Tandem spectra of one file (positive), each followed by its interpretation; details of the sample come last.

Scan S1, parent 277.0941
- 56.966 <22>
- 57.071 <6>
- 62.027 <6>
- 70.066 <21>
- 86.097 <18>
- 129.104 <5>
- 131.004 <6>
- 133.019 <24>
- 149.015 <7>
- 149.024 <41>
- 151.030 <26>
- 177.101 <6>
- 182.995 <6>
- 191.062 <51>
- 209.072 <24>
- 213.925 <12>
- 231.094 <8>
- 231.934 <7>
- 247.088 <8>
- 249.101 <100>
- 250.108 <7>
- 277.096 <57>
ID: Likely calcium adduct ion: CaC10H21O6+. Elutes at 1.9 min.

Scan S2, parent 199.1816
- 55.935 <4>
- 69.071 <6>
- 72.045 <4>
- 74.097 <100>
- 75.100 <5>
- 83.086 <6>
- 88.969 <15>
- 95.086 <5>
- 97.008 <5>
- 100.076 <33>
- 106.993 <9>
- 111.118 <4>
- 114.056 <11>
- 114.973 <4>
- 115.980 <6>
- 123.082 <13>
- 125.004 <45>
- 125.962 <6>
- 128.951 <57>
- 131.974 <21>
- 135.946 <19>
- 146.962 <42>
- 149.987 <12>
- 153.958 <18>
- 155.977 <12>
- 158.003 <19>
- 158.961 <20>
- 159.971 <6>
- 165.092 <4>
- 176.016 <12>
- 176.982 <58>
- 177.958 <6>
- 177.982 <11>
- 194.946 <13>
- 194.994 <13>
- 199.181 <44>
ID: Ion C11H23N2O+, likely [M+H]+ of C11H22N2O; structure open. Much of the strong signal is not assigned to this ion. Elutes at 1.9 min.

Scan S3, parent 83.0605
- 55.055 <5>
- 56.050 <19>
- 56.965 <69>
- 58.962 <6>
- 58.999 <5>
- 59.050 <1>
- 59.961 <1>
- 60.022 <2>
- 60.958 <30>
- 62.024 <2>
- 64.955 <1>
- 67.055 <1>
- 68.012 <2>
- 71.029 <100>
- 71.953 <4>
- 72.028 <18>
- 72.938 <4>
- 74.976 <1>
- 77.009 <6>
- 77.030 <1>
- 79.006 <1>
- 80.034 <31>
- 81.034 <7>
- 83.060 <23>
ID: Best ion formula, uncertain: C4H7N2+. This spectrum alone may not be enough to confirm it. Much of the strong signal is not assigned to this ion. Elutes at 1.9 min.

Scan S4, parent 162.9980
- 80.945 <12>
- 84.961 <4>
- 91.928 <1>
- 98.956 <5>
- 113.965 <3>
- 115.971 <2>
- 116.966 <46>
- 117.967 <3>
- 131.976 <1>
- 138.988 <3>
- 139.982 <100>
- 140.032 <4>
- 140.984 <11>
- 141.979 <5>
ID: Reads as inorganic or metal-containing ion. Elutes at 1.9 min.

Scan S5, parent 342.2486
- 70.066 <27>
- 72.081 <10>
- 84.081 <10>
- 86.096 <37>
- 87.045 <5> C4H7O2+
- 89.060 <100> C4H9O2+
- 102.056 <5>
- 120.986 <5>
- 129.104 <19>
- 131.161 <5>
- 131.977 <5>
- 133.086 <66> C6H13O3+
- 136.054 <5>
- 136.064 <22>
- 137.149 <5>
- 175.850 <6>
- 177.114 <9>
- 195.125 <7>
- 215.819 <5>
- 239.152 <7>
- 297.195 <33>
- 327.207 <9>
ID: Best ion formula, uncertain: C15H36NO7+. Elutes at 2.0 min.

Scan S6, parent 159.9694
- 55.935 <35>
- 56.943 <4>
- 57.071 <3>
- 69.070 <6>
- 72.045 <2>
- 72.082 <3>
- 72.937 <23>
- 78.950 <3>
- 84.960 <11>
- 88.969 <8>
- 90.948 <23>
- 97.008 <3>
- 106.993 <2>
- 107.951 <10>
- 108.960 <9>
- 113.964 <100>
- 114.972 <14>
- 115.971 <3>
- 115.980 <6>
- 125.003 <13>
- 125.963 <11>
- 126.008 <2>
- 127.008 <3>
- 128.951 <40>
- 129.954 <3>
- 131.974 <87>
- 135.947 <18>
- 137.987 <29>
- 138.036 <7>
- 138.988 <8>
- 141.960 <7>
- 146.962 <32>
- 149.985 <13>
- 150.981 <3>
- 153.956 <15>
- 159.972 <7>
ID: Reads as inorganic or metal-containing ion. Elutes at 2.0 min.

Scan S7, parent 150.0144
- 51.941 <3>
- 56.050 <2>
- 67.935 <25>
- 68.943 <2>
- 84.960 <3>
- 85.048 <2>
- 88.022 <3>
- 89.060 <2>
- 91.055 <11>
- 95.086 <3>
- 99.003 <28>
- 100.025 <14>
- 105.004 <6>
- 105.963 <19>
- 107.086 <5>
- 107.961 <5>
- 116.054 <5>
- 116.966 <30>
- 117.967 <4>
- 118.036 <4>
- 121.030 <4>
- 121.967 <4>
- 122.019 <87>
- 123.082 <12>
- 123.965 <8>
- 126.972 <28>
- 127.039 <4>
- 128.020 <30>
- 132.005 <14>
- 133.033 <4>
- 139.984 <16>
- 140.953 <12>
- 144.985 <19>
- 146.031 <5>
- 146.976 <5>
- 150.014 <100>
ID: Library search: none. Formula: undetermined. Losses from the precursor: CO to 122.019. Elutes at 2.0 min.

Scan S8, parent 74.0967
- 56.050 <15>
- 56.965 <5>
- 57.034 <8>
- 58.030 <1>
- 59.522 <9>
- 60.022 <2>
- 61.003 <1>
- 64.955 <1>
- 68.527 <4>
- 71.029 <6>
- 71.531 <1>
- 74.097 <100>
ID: Best ion formula, uncertain: C4H12N+. Elutes at 2.0 min.

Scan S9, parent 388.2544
- 70.065 <4>
- 84.081 <1>
- 86.097 <7>
- 87.045 <4> C4H7O2+
- 89.060 <100> C4H9O2+ from *CCOCCO
- 90.063 <5>
- 107.071 <2>
- 131.072 <1>
- 133.086 <61> C6H13O3+ from *CCOCCOCCO
- 134.091 <3>
- 177.112 <16> C8H17O4+ from *CCOCCOCCOCCO
- 221.142 <3>
- 283.180 <2>
- 327.208 <3>
- 371.228 <21> C16H35O9+
- 372.231 <5>
ID: [M+NH4]+ of C16H34O9, probably Octaethylene glycol, OCCOCCOCCOCCOCCOCCOCCOCCO. Likely class: Organooxygen compounds. Elutes at 2.0 min.
Possible structures for C16H34O9 [M+NH4]+ (probability): 0.90 Octaethylene glycol, OCCOCCOCCOCCOCCOCCOCCOCCO; 0.10 none of these

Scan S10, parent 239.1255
- 59.050 <33> C3H7O+
- 71.086 <4>
- 86.097 <4>
- 95.867 <4>
- 103.076 <40> C5H11O2+
- 110.129 <4>
- 123.043 <20> C7H7O2+
- 163.076 <18>
- 181.083 <100> C8H14NaO3+
- 182.089 <6>
- 194.947 <21>
- 195.124 <5>
- 203.106 <5>
- 217.962 <17>
- 221.119 <25>
- 222.122 <5>
- 239.125 <90> precursor
ID: Ion C11H20NaO4+, likely [M+Na]+ of C11H20O4; structure open. A better scan would help confirm this. Elutes at 2.0 min.

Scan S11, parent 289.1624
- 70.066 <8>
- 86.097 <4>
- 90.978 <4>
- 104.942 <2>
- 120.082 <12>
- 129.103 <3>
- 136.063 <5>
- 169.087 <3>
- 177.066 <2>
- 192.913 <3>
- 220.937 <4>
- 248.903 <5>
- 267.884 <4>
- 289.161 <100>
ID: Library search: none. Formula: undetermined. Small ions: 129.103 C6H13N2O+, 86.097 C5H12N+, 70.066 C4H8N+. Elutes at 2.0 min.

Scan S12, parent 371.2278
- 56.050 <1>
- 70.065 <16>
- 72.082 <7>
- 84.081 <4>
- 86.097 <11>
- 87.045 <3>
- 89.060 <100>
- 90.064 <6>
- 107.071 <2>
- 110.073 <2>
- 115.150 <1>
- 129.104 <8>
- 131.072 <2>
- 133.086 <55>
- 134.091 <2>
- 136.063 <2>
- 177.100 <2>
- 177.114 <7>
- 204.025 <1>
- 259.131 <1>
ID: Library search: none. Formula: undetermined. Small ions: 89.060 C4H9O2+, 86.097 C5H12N+, 72.082 C4H10N+, 70.065 C4H8N+. Elutes at 2.0 min.

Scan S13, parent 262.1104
- 57.071 <6> C4H9+
- 70.066 <14> C4H8N+
- 73.042 <3>
- 76.022 <4> C2H6NS+
- 81.070 <4> C6H9+
- 84.960 <3>
- 86.006 <7> C3H4NS+
- 86.124 <3>
- 86.991 <12> C3H3OS+
- 95.086 <23> C7H11+
- 97.011 <4> C5H5S+
- 101.061 <21> C5H9O2+
- 105.001 <4> C3H5O2S+
- 116.071 <77> C5H10NO2+
- 120.081 <67> C8H10N+
- 121.103 <11>
- 123.081 <34> C8H11O+
- 124.077 <4> C7H10NO+
- 132.012 <53> C4H6NO2S+
- 132.996 <25> C4H5O3S+
- 136.063 <4>
- 137.043 <5>
- 140.109 <14>
- 141.092 <5> C8H13O2+
- 155.053 <4> C8H11OS+
- 158.120 <4>
- 169.088 <21>
- 181.070 <7>
- 181.148 <4>
- 198.096 <22> C10H16NOS+
- 199.137 <14>
- 216.107 <7> C10H18NO2S+
- 236.237 <3>
- 244.103 <7>
- 245.088 <19>
- 262.110 <100> precursor
ID: Ion C11H20NO4S+, likely [M+H]+ of C11H19NO4S; structure open. Likely class: Carboxylic acids and derivatives. Elutes at 2.0 min.
Possible structures for C11H19NO4S [M+H]+ (probability): 0.15 O=C(O)CCCCCCC1NC(C(=O)O)CS1 (in silico); 0.85 none of these

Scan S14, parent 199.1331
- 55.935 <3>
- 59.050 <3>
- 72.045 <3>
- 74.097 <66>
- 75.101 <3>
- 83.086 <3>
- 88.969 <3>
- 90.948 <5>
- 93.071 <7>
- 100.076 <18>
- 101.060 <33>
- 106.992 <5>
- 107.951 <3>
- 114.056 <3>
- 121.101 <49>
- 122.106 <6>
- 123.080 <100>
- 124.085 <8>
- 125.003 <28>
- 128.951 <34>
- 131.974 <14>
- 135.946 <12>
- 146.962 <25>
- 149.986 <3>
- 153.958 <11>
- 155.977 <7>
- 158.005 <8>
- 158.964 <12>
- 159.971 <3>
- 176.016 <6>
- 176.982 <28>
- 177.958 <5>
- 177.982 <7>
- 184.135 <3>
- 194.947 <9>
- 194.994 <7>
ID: Ion C11H19O3+, likely [M+H]+ of C11H18O3; structure open. Much of the strong signal is not assigned to this ion. Elutes at 2.0 min.

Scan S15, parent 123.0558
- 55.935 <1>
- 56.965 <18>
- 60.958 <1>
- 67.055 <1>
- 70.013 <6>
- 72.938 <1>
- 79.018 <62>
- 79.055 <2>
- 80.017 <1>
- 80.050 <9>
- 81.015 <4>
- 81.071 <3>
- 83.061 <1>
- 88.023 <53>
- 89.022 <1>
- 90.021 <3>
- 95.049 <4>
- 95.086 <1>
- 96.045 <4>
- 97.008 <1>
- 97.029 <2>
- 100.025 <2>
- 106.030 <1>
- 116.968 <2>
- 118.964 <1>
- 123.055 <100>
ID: Ion C6H7N2O+, likely [M+H]+ of C6H6N2O; structure open. Elutes at 2.1 min.

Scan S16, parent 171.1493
- 55.055 <7> C4H7+
- 67.055 <2>
- 71.050 <2>
- 72.045 <54> C3H6NO+
- 81.071 <1>
- 83.086 <19> C6H11+
- 84.090 <1>
- 84.960 <2>
- 85.065 <1>
- 88.953 <4>
- 89.071 <89> C3H9N2O+
- 89.940 <4>
- 90.070 <1>
- 90.075 <2>
- 93.071 <2>
- 95.086 <2>
- 97.008 <2>
- 99.004 <5>
- 107.086 <2>
- 107.951 <2>
- 109.103 <5>
- 111.045 <1>
- 111.082 <5>
- 122.019 <34>
- 125.097 <2>
- 125.963 <6>
- 126.140 <1>
- 130.009 <1>
- 130.968 <11>
- 131.932 <4>
- 132.004 <13>
- 148.977 <24>
- 149.941 <12>
- 150.014 <68>
- 155.072 <1>
- 171.149 <100> precursor
ID: Tentatively 3-Cyclohexyl-1,1-dimethylurea, CN(C)C(=O)NC1CCCCC1 (C9H18N2O, [M+H]+). Elutes at 2.1 min.
Possible structures for C9H18N2O [M+H]+ (probability): 0.61 3-Cyclohexyl-1,1-dimethylurea, CN(C)C(=O)NC1CCCCC1; 0.39 none of these

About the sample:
Organism: Mus musculus
MS platform: Q-Exactive
Preparation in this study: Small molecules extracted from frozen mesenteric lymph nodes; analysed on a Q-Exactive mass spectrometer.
Genotype: LDLR knockout
Latitude and longitude as deposited: 32.84 N, 117.26 W
Treatment: IHH exposure in chamber
Time: 6 weeks
Material: mesenteric lymph node
Medium: high-fat diet
Dataset: Mouse Mesenteric Lymph Node Metabolites
